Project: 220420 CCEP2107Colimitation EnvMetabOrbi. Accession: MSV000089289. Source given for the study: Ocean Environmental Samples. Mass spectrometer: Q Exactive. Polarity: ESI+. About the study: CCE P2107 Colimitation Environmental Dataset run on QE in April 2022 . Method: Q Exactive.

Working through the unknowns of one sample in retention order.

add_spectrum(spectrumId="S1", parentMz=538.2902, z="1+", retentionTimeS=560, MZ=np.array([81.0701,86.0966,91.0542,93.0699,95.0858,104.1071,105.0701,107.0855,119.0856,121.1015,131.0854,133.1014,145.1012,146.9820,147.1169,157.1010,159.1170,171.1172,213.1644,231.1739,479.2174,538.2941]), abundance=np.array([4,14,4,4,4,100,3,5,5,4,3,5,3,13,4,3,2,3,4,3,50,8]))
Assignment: Tentatively the lipid LPC 18:4 (C26H46NO7P, [M+Na]+). Estimated probability 0.57.
Peak assignments: 81.0701 C6H9+ | 86.0966 C5H12N+ | 95.0858 C7H11+ | 104.1071 C5H14NO+ | 107.0855 C8H11+ | 119.0856 C9H11+ | 133.1014 C10H13+ | 146.9820 C2H5NaO4P+ | 147.1169 C11H15+ | 479.2174 C23H37NaO7P+ loss of C3H9N | 538.2941 C26H46NNaO7P+ precursor

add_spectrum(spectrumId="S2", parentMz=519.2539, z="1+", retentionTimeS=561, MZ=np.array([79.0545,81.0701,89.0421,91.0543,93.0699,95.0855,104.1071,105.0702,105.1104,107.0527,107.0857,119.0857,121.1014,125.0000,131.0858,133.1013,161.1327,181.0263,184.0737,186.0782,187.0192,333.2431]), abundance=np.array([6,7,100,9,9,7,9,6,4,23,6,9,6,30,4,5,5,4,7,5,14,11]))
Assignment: Ion formula probably C25H44O7PS+. Estimated probability 0.70.
Peak assignments: 79.0545 C6H7+ | 81.0701 C6H9+ | 89.0421 C4H9S+ | 91.0543 C7H7+ | 93.0699 C7H9+ | 95.0855 C7H11+ | 105.0702 C8H9+ | 107.0527 C4H11OS+ | 107.0857 C8H11+ | 119.0857 C9H11+ | 121.1014 C9H13+ | 125.0000 C2H6O4P+ | 133.1013 C10H13+ | 161.1327 C12H17+ | 181.0263 C5H10O5P+ | 187.0192 C4H12O4PS+ | 333.2431 C21H33O3+

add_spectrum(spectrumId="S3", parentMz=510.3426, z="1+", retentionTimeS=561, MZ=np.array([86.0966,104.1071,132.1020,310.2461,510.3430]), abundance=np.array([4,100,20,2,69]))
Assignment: Likely LDGCC 18:4, CCC=CCC=CCC=CCC=CCCCCC(=O)OCC(O)COC(OCC[N+](C)(C)C)C(=O)[O-] or a close isomer (C28H47NO7, [M+H]+). Class: Fatty Acyls. Estimated probability 0.78.
Candidates for C28H47NO7 [M+H]+, with the chance of each: LDGCC 18:4, CCC=CCC=CCC=CCC=CCCCCC(=O)OCC(O)COC(OCC[N+](C)(C)C)C(=O)[O-] (78%) | other (22%)
Peak assignments: 104.1071 C5H14NO+ | 132.1020 C6H14NO2+ | 510.3430 C28H48NO7+ precursor

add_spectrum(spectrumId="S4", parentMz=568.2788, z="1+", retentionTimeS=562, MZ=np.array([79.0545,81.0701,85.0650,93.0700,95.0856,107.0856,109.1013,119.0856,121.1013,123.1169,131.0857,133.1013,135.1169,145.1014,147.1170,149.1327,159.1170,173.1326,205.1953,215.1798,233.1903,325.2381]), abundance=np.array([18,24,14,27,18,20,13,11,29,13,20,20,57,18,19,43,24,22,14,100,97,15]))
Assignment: Tentatively the lipid SQMG 16:3 (C25H42O11S, [M+NH4]+). Estimated probability 0.73.
Peak assignments: 79.0545 C6H7+ | 81.0701 C6H9+ | 85.0650 C5H9O+ | 93.0700 C7H9+ | 95.0856 C7H11+ | 107.0856 C8H11+ | 109.1013 C8H13+ | 119.0856 C9H11+ | 121.1013 C9H13+ | 123.1169 C9H15+ | 131.0857 C10H11+ | 133.1013 C10H13+ | 135.1169 C10H15+ | 145.1014 C11H13+ | 147.1170 C11H15+ | 149.1327 C11H17+ | 159.1170 C12H15+ | 173.1326 C13H17+ | 205.1953 C15H25+ | 215.1798 C16H23+ | 233.1903 C16H25O+ | 325.2381 C19H33O4+

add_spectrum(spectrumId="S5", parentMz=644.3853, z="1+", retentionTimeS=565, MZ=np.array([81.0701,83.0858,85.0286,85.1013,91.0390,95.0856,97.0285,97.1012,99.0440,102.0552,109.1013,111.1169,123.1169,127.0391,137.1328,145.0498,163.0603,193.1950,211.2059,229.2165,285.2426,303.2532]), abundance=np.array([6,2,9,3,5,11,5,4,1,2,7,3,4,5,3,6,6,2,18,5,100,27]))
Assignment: Ion formula probably C29H58NO14+.
Peak assignments: 81.0701 C6H9+ | 85.0286 C4H5O2+ | 91.0390 C3H7O3+ | 95.0856 C7H11+ | 97.0285 C5H5O2+ | 97.1012 C7H13+ | 109.1013 C8H13+ | 123.1169 C9H15+ | 127.0391 C6H7O3+ | 145.0498 C6H9O4+ | 163.0603 C6H11O5+ | 211.2059 C14H27O+ | 229.2165 C14H29O2+ | 285.2426 C17H33O3+ | 303.2532 C17H35O4+

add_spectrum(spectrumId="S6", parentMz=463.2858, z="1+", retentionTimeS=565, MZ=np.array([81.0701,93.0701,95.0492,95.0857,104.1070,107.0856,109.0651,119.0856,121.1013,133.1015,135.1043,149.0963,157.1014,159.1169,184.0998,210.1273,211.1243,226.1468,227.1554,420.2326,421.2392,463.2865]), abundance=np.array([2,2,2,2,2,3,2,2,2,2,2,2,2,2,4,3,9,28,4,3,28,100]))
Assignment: Precursor loses C3H6 to 421.2392. By mass alone: 159.1169 C12H15+, 157.1014 C12H13+, 149.0963 C10H13O+, 133.1015 C10H13+, 121.1013 C9H13+, 119.0856 C9H11+, 109.0651 C7H9O+, 107.0856 C8H11+, 104.1070 C5H14NO+, 95.0857 C7H11+, 95.0492 C6H7O+, 93.0701 C7H9+, 81.0701 C6H9+. No confident formula. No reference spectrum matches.

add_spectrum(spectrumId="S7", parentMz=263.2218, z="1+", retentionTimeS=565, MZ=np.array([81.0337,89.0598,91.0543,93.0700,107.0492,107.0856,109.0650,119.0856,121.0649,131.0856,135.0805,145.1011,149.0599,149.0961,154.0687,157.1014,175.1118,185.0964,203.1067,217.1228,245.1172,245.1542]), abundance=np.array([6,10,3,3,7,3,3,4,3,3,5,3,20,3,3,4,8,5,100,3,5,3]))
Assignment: Composition C14H31O4+; not identified further. A better scan would help confirm this. Some main peaks are unassigned, so the spectrum may be mixed.

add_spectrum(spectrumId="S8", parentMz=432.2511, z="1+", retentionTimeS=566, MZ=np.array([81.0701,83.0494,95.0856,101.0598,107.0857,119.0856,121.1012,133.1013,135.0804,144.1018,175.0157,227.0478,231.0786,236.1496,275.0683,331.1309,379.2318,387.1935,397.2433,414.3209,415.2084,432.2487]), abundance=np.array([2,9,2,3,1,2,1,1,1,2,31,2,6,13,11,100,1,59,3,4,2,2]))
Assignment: Precursor loses C2H7N to 387.1935. By mass alone: 83.0494 C5H7O+. Candidate ion formulas, none certain: C21H39NO6P+ (88% of fragment height). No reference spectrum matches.

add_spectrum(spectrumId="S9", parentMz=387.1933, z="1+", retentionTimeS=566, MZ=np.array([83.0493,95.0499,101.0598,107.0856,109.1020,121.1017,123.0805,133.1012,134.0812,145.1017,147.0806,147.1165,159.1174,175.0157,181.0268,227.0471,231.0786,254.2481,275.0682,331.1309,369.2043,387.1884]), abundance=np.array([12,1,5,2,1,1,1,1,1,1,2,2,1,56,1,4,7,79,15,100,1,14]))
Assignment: C21H27N2O5+; most likely C21H26N2O5 as [M+H]+. No structure assigned.

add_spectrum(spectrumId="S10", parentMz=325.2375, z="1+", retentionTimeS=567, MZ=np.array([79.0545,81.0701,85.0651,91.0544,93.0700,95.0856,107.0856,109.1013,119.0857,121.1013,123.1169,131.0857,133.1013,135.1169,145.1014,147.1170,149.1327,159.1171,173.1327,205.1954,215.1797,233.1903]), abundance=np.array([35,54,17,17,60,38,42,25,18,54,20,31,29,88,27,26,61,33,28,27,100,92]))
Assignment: Probably MG 16:3, C19H32O4, as [M+H]+. Estimated probability 0.88.
Peak assignments: 79.0545 C6H7+ | 81.0701 C6H9+ | 85.0651 C5H9O+ | 91.0544 C7H7+ | 93.0700 C7H9+ | 95.0856 C7H11+ | 107.0856 C8H11+ | 109.1013 C8H13+ | 119.0857 C9H11+ | 121.1013 C9H13+ | 123.1169 C9H15+ | 131.0857 C10H11+ | 133.1013 C10H13+ | 135.1169 C10H15+ | 145.1014 C11H13+ | 147.1170 C11H15+ | 149.1327 C11H17+ | 159.1171 C12H15+ | 173.1327 C13H17+ | 205.1954 C15H25+ | 215.1797 C16H23+ | 233.1903 C16H25O+ loss of C3H8O3

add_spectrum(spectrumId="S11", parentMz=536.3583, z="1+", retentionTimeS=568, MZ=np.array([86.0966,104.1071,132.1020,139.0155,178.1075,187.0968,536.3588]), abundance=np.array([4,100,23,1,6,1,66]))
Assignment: Ion formula probably C30H50NO7+. A better scan would help confirm this. Estimated probability 0.87.
Peak assignments: 86.0966 C5H12N+ | 104.1071 C5H14NO+ | 132.1020 C6H14NO2+ | 178.1075 C7H16NO4+ | 536.3588 C30H50NO7+ precursor

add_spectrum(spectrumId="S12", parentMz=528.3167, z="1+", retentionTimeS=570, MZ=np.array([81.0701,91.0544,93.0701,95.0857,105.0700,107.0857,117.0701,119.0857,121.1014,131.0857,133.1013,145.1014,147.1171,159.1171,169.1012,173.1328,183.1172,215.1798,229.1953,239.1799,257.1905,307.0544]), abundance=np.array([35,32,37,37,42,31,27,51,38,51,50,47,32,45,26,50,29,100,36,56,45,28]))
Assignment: Ion formula probably C27H46NO9+. Estimated probability 0.60.
Peak assignments: 81.0701 C6H9+ | 91.0544 C7H7+ | 93.0701 C7H9+ | 95.0857 C7H11+ | 105.0700 C8H9+ | 107.0857 C8H11+ | 117.0701 C9H9+ | 119.0857 C9H11+ | 121.1014 C9H13+ | 131.0857 C10H11+ | 133.1013 C10H13+ | 145.1014 C11H13+ | 147.1171 C11H15+ | 159.1171 C12H15+ | 169.1012 C13H13+ | 173.1328 C13H17+ | 183.1172 C14H15+ | 215.1798 C16H23+ | 229.1953 C17H25+ | 239.1799 C18H23+ | 257.1905 C18H25O+

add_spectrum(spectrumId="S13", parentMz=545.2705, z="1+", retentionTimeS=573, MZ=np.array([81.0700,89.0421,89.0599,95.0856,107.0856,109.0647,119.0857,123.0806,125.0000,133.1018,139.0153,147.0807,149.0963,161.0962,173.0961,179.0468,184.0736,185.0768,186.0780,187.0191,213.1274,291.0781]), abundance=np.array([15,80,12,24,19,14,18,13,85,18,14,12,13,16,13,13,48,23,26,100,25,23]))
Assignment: By mass alone: 149.0963 C10H13O+, 123.0806 C8H11O+, 119.0857 C9H11+, 109.0647 C7H9O+, 107.0856 C8H11+, 95.0856 C7H11+, 89.0599 C4H9O2+, 81.0700 C6H9+. No confident formula. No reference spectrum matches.

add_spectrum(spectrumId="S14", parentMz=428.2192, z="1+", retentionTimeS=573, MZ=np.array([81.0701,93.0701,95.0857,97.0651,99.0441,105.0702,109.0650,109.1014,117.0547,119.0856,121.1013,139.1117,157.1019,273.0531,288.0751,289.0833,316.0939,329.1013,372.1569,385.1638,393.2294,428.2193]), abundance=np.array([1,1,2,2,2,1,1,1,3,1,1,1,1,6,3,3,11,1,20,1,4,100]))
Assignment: Likely metal adduct ion. Estimated probability 0.66.

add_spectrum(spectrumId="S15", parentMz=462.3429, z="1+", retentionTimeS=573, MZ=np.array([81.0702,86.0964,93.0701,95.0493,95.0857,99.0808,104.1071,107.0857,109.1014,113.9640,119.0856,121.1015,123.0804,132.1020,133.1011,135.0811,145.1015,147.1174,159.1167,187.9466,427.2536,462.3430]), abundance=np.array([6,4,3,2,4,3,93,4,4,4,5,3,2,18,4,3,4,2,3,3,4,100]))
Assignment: [M+H]+ of C24H47NO7; a weak lead is LDGCC 14:0, CCCCCCCCCCCCCC(=O)OCC(O)COC(OCC[N+](C)(C)C)C(=O)[O-] or something close to it. Estimated probability 0.64.
Candidates for C24H47NO7 [M+H]+, with the chance of each: LDGCC 14:0, CCCCCCCCCCCCCC(=O)OCC(O)COC(OCC[N+](C)(C)C)C(=O)[O-] (43%) | other (57%)
Peak assignments: 81.0702 C6H9+ | 86.0964 C5H12N+ | 95.0857 C7H11+ | 104.1071 C5H14NO+ | 107.0857 C8H11+ | 109.1014 C8H13+ | 119.0856 C9H11+ | 132.1020 C6H14NO2+ | 133.1011 C10H13+ | 462.3430 C24H48NO7+ precursor
